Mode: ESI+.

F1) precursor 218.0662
strong (>30%): 84.0441 [C4H6NO+ loss of C4H6O5] 126.0911 154.0861
medium (5-30%): 53.0384 [C4H5+ loss of C4H7NO6] 56.0493 [C3H6N+ loss of C5H6O6] 57.0333 [C3H5O+ loss of C5H7NO5] 68.0493 [C4H6N+ loss of C4H6O6] 70.0648 [C4H8N+ loss of C4H4O6] 80.0491 [C5H6N+ loss of C3H6O6] 82.0648 [C5H8N+ loss of C3H4O6] 85.0281 [C4H5O2+ loss of C4H7NO4] 87.0437 [C4H7O2+ loss of C4H5NO4] 88.0753 [C4H10NO+ loss of C4H2O5] 98.0598 [C5H8NO+ loss of C3H4O5] 108.0805 126.0547 [C6H8NO2+ loss of C2H4O4] 130.0497 [C5H8NO3+ loss of C3H4O3] 172.0606 [C7H10NO4+ loss of CH2O2] 172.0969
weak (<5%): 71.0488 [C4H7O+ loss of C4H5NO5] 71.0681 84.0805 86.0598 [C4H8NO+ loss of C4H4O5] 87.0675 90.0548 98.0963 112.0754 200.0916
Call: Ion formula probably C8H12NO6+. This spectrum alone may not be enough to confirm it. Confidence 0.83. RT 1.1 min.
Possible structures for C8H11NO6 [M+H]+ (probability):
  0.08 2-(2-oxopropanoylamino)pentanedioic acid, CC(=O)C(=O)NC(CCC(=O)O)C(=O)O
  0.06 C=C(NC(CCC(=O)O)C(=O)O)C(=O)O (in silico)
  0.86 not listed

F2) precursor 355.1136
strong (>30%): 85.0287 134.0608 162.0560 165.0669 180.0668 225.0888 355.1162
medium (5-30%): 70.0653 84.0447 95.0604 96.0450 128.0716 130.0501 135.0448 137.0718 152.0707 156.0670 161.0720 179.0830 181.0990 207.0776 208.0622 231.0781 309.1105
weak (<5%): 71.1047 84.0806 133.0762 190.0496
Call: Low-mass fragments fit 152.0707 C8H10NO2+, 130.0501 C5H8NO3+, 95.0604 C5H7N2+, 85.0287 C4H5O2+, 84.0447 C4H6NO+, 70.0653 C4H8N+. Possible markers: 70.0653 (proline immonium). Formula: undetermined. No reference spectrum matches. RT 1.1 min.

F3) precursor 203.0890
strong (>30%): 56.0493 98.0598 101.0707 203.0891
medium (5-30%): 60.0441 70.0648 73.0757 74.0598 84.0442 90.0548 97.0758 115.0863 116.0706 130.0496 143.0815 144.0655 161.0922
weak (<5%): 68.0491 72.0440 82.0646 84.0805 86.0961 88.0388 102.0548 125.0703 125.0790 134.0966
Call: Low-mass fragments fit 161.0922 C6H13N2O3+, 144.0655 C6H10NO3+, 143.0815 C6H11N2O2+, 130.0496 C5H8NO3+, 101.0707 C4H9N2O+, 98.0598 C5H8NO+, 97.0758 C5H9N2+, 84.0442 C4H6NO+, 74.0598 C3H8NO+, 73.0757 C3H9N2+, 70.0648 C4H8N+, 60.0441 C2H6NO+, 56.0493 C3H6N+. Possible markers: 84.0442 (glutamate or glutamine fragment), 70.0648 (proline immonium). Formula: undetermined. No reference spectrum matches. RT 1.1 min.

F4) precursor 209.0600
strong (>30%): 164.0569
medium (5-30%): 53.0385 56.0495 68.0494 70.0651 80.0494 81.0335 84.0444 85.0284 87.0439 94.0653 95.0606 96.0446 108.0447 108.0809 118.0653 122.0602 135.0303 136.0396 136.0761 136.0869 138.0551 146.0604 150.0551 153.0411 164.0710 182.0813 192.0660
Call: Low-mass fragments fit 136.0869 C7H10N3+, 118.0653 C8H8N+, 95.0606 C5H7N2+, 94.0653 C6H8N+, 87.0439 C4H7O2+, 85.0284 C4H5O2+, 84.0444 C4H6NO+, 80.0494 C5H6N+, 70.0651 C4H8N+, 68.0494 C4H6N+, 56.0495 C3H6N+, 53.0385 C4H5+. Possible markers: 84.0444 (glutamate or glutamine fragment), 70.0651 (proline immonium). Formula: undetermined. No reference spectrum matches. RT 1.1 min.

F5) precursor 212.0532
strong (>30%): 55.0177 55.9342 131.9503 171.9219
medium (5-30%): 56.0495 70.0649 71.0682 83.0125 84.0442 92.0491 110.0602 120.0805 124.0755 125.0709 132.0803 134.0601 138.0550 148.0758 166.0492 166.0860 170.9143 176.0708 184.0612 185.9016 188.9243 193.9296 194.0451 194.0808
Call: Ion formula C7H11NNaO5+; adduct and structure open. This ion alone may not settle the call. Much of the strong signal is not assigned to this ion. RT 1.1 min.

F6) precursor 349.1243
strong (>30%): 84.0439 [C4H6NO+] 130.0495 [C5H8NO3+] 137.0455 156.0652 [C7H10NO3+ loss of C6H11NO6]
medium (5-30%): 82.0647 [C5H8N+] 96.0440 [C5H6NO+] 97.0280 [C5H5O2+] 98.0596 [C5H8NO+] 102.0545 [C4H8NO2+] 110.0596 [C6H8NO+] 114.0545 [C5H8NO2+] 128.0702 [C6H10NO2+] 142.0496 [C6H8NO3+] 148.0602 [C5H10NO4+] 168.0653 [C8H10NO3+ loss of C5H11NO6] 174.0760 [C7H12NO4+ loss of C6H9NO5] 214.0711 [C9H12NO5+ loss of C4H9NO4]
weak (<5%): 68.0490 70.0648 74.0596 85.0279 [C4H5O2+] 90.0545 136.0613 138.0547 184.0604 196.0603 [C9H10NO4+ loss of C4H11NO5] 202.0706 [C8H12NO5+ loss of C5H9NO4] 260.0768 [C10H14NO7+ loss of C3H7NO2]
Call: Ion C13H21N2O9+, likely [M+H]+ of C13H20N2O9; structure open. Likely class: Carboxylic acids and derivatives. Confidence 0.85. RT 1.1 min.

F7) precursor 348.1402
strong (>30%): 84.0441 [C4H6NO+] 130.0497 [C5H8NO3+] 136.0617 156.0654 [C7H10NO3+ loss of C6H12N2O5]
medium (5-30%): 70.0648 [C4H8N+] 72.0805 [C4H10N+] 85.0281 [C4H5O2+] 90.0547 [C3H8NO2+] 102.0546 [C4H8NO2+] 110.0598 [C6H8NO+] 114.0547 [C5H8NO2+] 128.0704 [C6H10NO2+] 142.0498 [C6H8NO3+] 148.0604 [C5H10NO4+] 154.0862 [C8H12NO2+ loss of C5H10N2O6] 155.0809 [C7H11N2O2+ loss of C6H11NO6] 155.0908 173.0925 [C7H13N2O3+ loss of C6H9NO5] 174.0763 [C7H12NO4+ loss of C6H10N2O4] 187.1081 [C8H15N2O3+ loss of C5H7NO5] 201.0872 [C8H13N2O4+ loss of C5H9NO4] 219.0981 [C8H15N2O5+ loss of C5H7NO3] 241.0824 [C10H13N2O5+ loss of C3H9NO3]
weak (<5%): 82.0649 84.0805 97.0283 [C5H5O2+] 152.0565 259.0929 [C10H15N2O6+ loss of C3H7NO2]
Call: Ion formula probably C13H22N3O8+. Confidence 0.58. RT 1.1 min.
Possible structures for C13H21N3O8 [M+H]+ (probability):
  0.14 CC(NC(=O)CCC(NC(=O)CCC(N)C(=O)O)C(=O)O)C(=O)O
  0.06 CC(NC(=O)CCC(N)C(=O)O)C(=O)NC(CCC(=O)O)C(=O)O (in silico)
  0.80 not listed

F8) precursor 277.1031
strong (>30%): 84.0442 [C4H6NO+ loss of C6H11NO6] 130.0500 [C5H8NO3+ loss of C5H9NO4]
medium (5-30%): 102.0549 [C4H8NO2+ loss of C6H9NO5] 148.0606 [C5H10NO4+ loss of C5H7NO3] 167.0900 168.0660 [C8H10NO3+ loss of C2H7NO4]
weak (<5%): 56.0494 [C3H6N+] 70.0649 [C4H8N+] 85.0282 [C4H5O2+ loss of C6H12N2O5] 86.0599 128.0701 213.0956
Call: Likely .gamma.-Glutamyl-L-glutamic Acid, NC(CCC(=O)NC(CCC(=O)O)C(=O)O)C(=O)O (C10H16N2O7, [M+H]+). Likely class: Carboxylic acids and derivatives. Confidence 0.82. RT 1.1 min.
Possible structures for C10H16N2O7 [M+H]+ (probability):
  0.82 .gamma.-Glutamyl-L-glutamic Acid, NC(CCC(=O)NC(CCC(=O)O)C(=O)O)C(=O)O
  0.05 Glu-glu, NC(CCC(=O)O)C(=O)NC(CCC(=O)O)C(=O)O
  0.13 not listed

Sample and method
Species: Amycolatopsis japonicum
Mass spectrometer: Orbitrap ID-X
Preparation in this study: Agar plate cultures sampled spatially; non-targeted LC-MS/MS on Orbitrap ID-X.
Sample metadata: genotype: EDDS gene deletion mutant; setting: agar plate
Study: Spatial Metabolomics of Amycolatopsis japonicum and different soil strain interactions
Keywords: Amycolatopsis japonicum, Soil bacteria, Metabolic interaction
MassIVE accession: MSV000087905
